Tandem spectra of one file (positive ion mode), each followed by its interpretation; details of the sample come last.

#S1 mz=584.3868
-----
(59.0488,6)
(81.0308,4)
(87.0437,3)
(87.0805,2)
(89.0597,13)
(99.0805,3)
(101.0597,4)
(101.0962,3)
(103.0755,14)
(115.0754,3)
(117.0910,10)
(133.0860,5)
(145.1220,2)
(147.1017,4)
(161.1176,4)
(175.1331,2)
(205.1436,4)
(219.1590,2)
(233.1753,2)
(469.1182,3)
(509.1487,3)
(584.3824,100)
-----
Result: Fragments with one fitting formula: 89.0597 C4H9O2+, 87.0437 C4H7O2+, 59.0488 C3H7O+. Possible markers: 89.0597 (polyethylene glycol unit). Tentative formulas, best first: C31H54NO9+ (score 0.16, explains 87%). Retention time: 2427 s.

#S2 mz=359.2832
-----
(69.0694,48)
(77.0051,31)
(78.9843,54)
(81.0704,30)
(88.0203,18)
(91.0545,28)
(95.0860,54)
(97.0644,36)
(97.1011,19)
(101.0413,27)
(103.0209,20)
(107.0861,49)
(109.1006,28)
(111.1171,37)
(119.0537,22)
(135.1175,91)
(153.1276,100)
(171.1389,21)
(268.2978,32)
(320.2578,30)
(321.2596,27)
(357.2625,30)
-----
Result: Ion formula probably C20H39O5+. (p = 0.80). Retention time: 2427 s.
Assigned peaks: m/z 171.1389 C10H19O2+; m/z 153.1276 C10H17O+; m/z 135.1175 C10H15+; m/z 111.1171 C8H15+; m/z 109.1006 C8H13+; m/z 107.0861 C8H11+; m/z 97.1011 C7H13+; m/z 97.0644 C6H9O+; m/z 95.0860 C7H11+; m/z 91.0545 C7H7+; m/z 81.0704 C6H9+; m/z 69.0694 C5H9+

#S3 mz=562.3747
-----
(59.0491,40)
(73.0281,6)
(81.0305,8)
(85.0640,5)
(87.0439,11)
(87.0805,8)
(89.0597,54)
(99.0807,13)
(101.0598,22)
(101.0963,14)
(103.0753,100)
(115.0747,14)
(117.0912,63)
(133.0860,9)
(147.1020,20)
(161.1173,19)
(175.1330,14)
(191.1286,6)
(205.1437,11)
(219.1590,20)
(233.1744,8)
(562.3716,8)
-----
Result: Fragments with one fitting formula: 89.0597 C4H9O2+, 87.0439 C4H7O2+, 73.0281 C3H5O2+, 59.0491 C3H7O+. Possible markers: 89.0597 (polyethylene glycol unit). Retention time: 2429 s.

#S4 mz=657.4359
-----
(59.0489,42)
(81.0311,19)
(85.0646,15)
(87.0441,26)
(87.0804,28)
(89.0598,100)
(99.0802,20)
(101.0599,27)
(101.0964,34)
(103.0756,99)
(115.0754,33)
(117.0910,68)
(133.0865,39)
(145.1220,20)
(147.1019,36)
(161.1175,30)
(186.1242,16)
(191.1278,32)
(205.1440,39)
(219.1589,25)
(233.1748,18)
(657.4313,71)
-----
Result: Fragments with one fitting formula: 133.0865 C6H13O3+, 89.0598 C4H9O2+, 87.0441 C4H7O2+, 59.0489 C3H7O+. Possible markers: 133.0865 (polyethylene glycol unit), 89.0598 (polyethylene glycol unit). Tentative formulas, best first: C37H62NaO8+ (score 0.11, explains 100%). Retention time: 2430 s.

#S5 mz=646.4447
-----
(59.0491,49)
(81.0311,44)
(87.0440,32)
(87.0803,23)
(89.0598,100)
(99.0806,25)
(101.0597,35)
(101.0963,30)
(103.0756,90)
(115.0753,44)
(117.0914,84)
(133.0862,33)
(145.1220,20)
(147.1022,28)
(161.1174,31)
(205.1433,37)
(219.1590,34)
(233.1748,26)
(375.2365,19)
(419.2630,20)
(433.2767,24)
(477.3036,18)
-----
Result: Fragments with one fitting formula: 147.1022 C7H15O3+, 89.0598 C4H9O2+, 87.0440 C4H7O2+, 59.0491 C3H7O+. Possible markers: 89.0598 (polyethylene glycol unit). Retention time: 2430 s.

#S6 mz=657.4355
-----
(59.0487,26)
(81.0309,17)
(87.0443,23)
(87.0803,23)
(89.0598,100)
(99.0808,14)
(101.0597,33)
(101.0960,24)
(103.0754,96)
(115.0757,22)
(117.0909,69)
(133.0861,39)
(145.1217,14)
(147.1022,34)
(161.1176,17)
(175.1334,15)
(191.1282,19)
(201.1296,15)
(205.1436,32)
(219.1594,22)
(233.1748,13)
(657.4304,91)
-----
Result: Fragments with one fitting formula: 147.1022 C7H15O3+, 89.0598 C4H9O2+, 87.0443 C4H7O2+, 59.0487 C3H7O+. Possible markers: 89.0598 (polyethylene glycol unit). Tentative formulas, best first: C37H62NaO8+ (score 0.12, explains 96%). Retention time: 2431 s.

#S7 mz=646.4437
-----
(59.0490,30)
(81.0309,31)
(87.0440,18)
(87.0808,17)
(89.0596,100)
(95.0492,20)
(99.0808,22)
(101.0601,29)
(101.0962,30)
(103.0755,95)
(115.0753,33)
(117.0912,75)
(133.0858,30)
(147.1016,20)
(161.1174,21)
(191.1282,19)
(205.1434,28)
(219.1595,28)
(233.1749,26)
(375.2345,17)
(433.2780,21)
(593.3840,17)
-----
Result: Fragments with one fitting formula: 89.0596 C4H9O2+, 87.0440 C4H7O2+, 59.0490 C3H7O+. Possible markers: 89.0596 (polyethylene glycol unit). Retention time: 2432 s.

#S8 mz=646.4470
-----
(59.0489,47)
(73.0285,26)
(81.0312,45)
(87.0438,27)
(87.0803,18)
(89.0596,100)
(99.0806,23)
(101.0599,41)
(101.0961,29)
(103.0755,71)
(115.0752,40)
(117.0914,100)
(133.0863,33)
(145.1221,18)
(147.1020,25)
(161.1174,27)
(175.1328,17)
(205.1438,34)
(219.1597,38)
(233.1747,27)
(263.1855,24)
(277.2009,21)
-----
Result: Fragments with one fitting formula: 89.0596 C4H9O2+, 87.0438 C4H7O2+, 73.0285 C3H5O2+, 59.0489 C3H7O+. Possible markers: 89.0596 (polyethylene glycol unit). Retention time: 2433 s.

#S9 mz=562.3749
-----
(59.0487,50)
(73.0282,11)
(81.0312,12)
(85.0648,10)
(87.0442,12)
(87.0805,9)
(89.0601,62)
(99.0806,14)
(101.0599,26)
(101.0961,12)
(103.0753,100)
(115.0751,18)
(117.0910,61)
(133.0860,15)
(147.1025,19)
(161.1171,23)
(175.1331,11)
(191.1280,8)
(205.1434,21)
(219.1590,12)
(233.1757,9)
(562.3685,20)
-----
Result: Fragments with one fitting formula: 147.1025 C7H15O3+, 89.0601 C4H9O2+, 87.0442 C4H7O2+, 73.0282 C3H5O2+, 59.0487 C3H7O+. Possible markers: 89.0601 (polyethylene glycol unit). Tentative formulas, best first: C32H52NO7+ (score 0.08, explains 96%). Retention time: 2434 s.

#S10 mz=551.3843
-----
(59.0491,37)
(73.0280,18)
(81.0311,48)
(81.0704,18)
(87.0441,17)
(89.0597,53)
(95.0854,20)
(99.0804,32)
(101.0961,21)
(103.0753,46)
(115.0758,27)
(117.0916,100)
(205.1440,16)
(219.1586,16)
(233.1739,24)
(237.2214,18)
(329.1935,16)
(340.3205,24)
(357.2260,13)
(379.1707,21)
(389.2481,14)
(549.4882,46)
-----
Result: Fragments with one fitting formula: 117.0916 C6H13O2+, 95.0854 C7H11+, 89.0597 C4H9O2+, 87.0441 C4H7O2+, 81.0704 C6H9+, 73.0280 C3H5O2+, 59.0491 C3H7O+. Possible markers: 89.0597 (polyethylene glycol unit). Retention time: 2435 s.

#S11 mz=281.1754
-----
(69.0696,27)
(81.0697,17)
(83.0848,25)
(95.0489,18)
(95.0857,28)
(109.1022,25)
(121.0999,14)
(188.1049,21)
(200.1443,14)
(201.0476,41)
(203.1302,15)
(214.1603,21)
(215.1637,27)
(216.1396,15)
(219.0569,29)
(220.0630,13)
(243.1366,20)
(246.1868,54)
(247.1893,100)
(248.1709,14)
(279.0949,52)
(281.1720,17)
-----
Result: Ion formula probably C16H25O4+. This spectrum alone may not be enough to confirm it. Some main peaks are unassigned, so the spectrum may be mixed. Retention time: 2436 s.

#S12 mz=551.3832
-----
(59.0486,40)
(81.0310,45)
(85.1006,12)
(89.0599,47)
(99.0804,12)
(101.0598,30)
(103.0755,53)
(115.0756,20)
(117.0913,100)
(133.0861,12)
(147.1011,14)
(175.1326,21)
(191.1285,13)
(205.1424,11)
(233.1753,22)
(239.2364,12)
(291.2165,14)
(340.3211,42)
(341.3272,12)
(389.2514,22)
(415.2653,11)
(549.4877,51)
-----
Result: Fragments with one fitting formula: 89.0599 C4H9O2+, 85.1006 C6H13+, 59.0486 C3H7O+. Possible markers: 89.0599 (polyethylene glycol unit). Retention time: 2436 s.

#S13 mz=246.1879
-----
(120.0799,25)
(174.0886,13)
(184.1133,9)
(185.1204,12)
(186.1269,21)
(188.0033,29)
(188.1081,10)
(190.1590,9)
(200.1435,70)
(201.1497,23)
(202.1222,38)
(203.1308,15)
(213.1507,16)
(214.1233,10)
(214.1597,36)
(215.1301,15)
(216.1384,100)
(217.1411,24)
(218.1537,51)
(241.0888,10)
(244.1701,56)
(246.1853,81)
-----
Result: C16H24NO+; most likely C16H23NO as [M+H]+. No structure assigned. (p = 0.89). Retention time: 2436 s.
Assigned peaks: m/z 246.1853 C16H24NO+ (precursor); m/z 218.1537 C14H20NO+; m/z 216.1384 C14H18NO+; m/z 214.1597 C15H20N+; m/z 213.1507 C15H19N+•; m/z 203.1308 C13H17NO+•; m/z 202.1222 C13H16NO+; m/z 200.1435 C14H18N+; m/z 190.1590 C13H20N+; m/z 188.1081 C12H14NO+; m/z 186.1269 C13H16N+; m/z 185.1204 C13H15N+•; m/z 184.1133 C13H14N+; m/z 120.0799 C8H10N+

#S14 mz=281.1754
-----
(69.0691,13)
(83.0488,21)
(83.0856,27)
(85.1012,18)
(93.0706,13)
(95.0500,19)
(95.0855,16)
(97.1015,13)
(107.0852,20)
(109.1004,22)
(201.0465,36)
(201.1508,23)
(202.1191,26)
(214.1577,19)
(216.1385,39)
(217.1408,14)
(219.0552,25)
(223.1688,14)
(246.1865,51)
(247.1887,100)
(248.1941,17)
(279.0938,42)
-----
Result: Ion formula probably C16H25O4+. This spectrum alone may not be enough to confirm it. Some main peaks are unassigned, so the spectrum may be mixed. Retention time: 2437 s.

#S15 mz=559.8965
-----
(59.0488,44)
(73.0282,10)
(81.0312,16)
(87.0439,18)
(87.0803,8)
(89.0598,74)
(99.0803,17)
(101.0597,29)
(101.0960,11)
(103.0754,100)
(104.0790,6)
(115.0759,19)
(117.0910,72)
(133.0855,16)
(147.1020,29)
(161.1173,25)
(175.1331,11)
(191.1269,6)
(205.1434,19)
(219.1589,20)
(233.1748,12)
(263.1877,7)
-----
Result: Fragments with one fitting formula: 89.0598 C4H9O2+, 87.0439 C4H7O2+, 73.0282 C3H5O2+, 59.0488 C3H7O+. Possible markers: 89.0598 (polyethylene glycol unit). Retention time: 2440 s.

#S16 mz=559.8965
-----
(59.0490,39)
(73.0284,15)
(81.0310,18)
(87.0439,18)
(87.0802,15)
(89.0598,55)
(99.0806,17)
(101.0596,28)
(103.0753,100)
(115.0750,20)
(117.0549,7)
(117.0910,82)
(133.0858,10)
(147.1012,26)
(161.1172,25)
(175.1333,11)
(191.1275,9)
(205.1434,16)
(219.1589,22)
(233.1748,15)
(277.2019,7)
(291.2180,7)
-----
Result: Fragments with one fitting formula: 117.0549 C5H9O3+, 89.0598 C4H9O2+, 87.0439 C4H7O2+, 73.0284 C3H5O2+, 59.0490 C3H7O+. Possible markers: 89.0598 (polyethylene glycol unit). Retention time: 2441 s.

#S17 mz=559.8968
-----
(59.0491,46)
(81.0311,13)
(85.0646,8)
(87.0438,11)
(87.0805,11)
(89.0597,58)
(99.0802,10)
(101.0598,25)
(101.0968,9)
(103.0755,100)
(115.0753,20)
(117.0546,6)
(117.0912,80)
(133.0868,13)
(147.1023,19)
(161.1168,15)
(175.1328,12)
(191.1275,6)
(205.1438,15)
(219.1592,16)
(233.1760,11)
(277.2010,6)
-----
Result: Fragments with one fitting formula: 147.1023 C7H15O3+, 133.0868 C6H13O3+, 117.0546 C5H9O3+, 101.0968 C6H13O+, 89.0597 C4H9O2+, 87.0438 C4H7O2+, 59.0491 C3H7O+. Possible markers: 89.0597 (polyethylene glycol unit). Retention time: 2442 s.

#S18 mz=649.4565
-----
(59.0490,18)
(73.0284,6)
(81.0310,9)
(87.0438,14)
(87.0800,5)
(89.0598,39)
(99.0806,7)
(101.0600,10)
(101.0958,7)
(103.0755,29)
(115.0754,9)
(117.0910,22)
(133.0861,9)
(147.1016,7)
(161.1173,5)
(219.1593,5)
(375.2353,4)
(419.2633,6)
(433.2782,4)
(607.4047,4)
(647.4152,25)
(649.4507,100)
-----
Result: Ion formula probably C32H66NaO11+. Another ion of the same compound would help confirm this. (p = 0.51). Retention time: 2444 s.
Assigned peaks: m/z 649.4507 C32H66NaO11+ (precursor); m/z 607.4047 C29H60NaO11+; m/z 433.2782 C20H42NaO8+; m/z 419.2633 C19H40NaO8+; m/z 375.2353 C17H36NaO7+; m/z 219.1593 C11H23O4+; m/z 161.1173 C8H17O3+; m/z 147.1016 C7H15O3+; m/z 133.0861 C6H13O3+; m/z 117.0910 C6H13O2+; m/z 115.0754 C6H11O2+; m/z 103.0755 C5H11O2+; m/z 101.0958 C6H13O+; m/z 101.0600 C5H9O2+; m/z 99.0806 C6H11O+; m/z 89.0598 C4H9O2+; m/z 87.0800 C5H11O+; m/z 87.0438 C4H7O2+; m/z 81.0310 C3H6NaO+; m/z 73.0284 C3H5O2+; m/z 59.0490 C3H7O+

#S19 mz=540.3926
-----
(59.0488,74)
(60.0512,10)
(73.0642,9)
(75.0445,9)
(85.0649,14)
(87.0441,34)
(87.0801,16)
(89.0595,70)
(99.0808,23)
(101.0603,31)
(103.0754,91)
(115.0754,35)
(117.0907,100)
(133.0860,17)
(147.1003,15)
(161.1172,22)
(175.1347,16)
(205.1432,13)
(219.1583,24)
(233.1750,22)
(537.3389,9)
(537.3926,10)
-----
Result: Fragments with one fitting formula: 101.0603 C5H9O2+, 89.0595 C4H9O2+, 87.0441 C4H7O2+, 75.0445 C3H7O2+, 59.0488 C3H7O+. Possible markers: 89.0595 (polyethylene glycol unit). Tentative formulas, best first: C30H54NO7+ (score 0.25, explains 90%). Retention time: 2444 s.

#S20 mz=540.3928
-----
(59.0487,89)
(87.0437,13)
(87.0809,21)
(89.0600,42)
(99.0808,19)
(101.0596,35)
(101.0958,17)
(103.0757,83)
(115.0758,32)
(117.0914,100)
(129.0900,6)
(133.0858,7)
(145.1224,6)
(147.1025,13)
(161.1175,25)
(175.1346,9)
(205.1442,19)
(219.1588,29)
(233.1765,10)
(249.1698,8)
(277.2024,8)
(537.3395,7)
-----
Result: Tentative formulas, best first: C30H54NO7+ (score 0.51, explains 97%). Under C30H54NO7+: fragment formulas: 277.2024 C14H29O5+, 249.1698 C12H25O5+, 233.1765 C12H25O4+, 219.1588 C11H23O4+, 205.1442 C10H21O4+, 161.1175 C8H17O3+, 147.1025 C7H15O3+, 145.1224 C8H17O2+, 129.0900 C7H13O2+, 117.0914 C6H13O2+, 115.0758 C6H11O2+, 103.0757 C5H11O2+, 101.0958 C6H13O+, 101.0596 C5H9O2+, 99.0808 C6H11O+, 87.0809 C5H11O+, 87.0437 C4H7O2+, 59.0487 C3H7O+. Retention time: 2445 s.

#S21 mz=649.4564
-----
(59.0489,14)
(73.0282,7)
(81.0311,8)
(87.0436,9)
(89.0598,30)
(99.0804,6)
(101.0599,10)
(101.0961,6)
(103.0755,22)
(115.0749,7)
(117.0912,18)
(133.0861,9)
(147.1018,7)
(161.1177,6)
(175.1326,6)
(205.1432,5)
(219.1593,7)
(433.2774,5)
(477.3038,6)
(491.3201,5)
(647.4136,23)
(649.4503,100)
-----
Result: Ion formula probably C32H66NaO11+. Another ion of the same compound would help confirm this. (p = 0.56). Retention time: 2445 s.
Assigned peaks: m/z 649.4503 C32H66NaO11+ (precursor); m/z 491.3201 C23H48NaO9+; m/z 477.3038 C22H46NaO9+; m/z 433.2774 C20H42NaO8+; m/z 219.1593 C11H23O4+; m/z 205.1432 C10H21O4+; m/z 175.1326 C9H19O3+; m/z 161.1177 C8H17O3+; m/z 147.1018 C7H15O3+; m/z 133.0861 C6H13O3+; m/z 117.0912 C6H13O2+; m/z 115.0749 C6H11O2+; m/z 103.0755 C5H11O2+; m/z 101.0961 C6H13O+; m/z 101.0599 C5H9O2+; m/z 99.0804 C6H11O+; m/z 89.0598 C4H9O2+; m/z 87.0436 C4H7O2+; m/z 81.0311 C3H6NaO+; m/z 73.0282 C3H5O2+; m/z 59.0489 C3H7O+

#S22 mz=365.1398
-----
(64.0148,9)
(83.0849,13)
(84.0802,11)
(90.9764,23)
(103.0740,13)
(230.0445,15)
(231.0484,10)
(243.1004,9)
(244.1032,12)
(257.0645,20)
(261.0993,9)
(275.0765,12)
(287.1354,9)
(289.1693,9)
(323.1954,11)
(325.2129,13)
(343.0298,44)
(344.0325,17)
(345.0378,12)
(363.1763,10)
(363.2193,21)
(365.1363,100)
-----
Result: Fragments with one fitting formula: 84.0802 C5H10N+, 83.0849 C6H11+. Possible markers: 84.0802 (lysine or pipecolate immonium). Retention time: 2447 s.

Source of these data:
Organism or sample type: Nocardia
Instrument: maXis
Preparation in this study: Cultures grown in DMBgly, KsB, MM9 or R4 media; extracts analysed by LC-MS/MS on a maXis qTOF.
Run details: strain: IFM0406; medium: MM9
Data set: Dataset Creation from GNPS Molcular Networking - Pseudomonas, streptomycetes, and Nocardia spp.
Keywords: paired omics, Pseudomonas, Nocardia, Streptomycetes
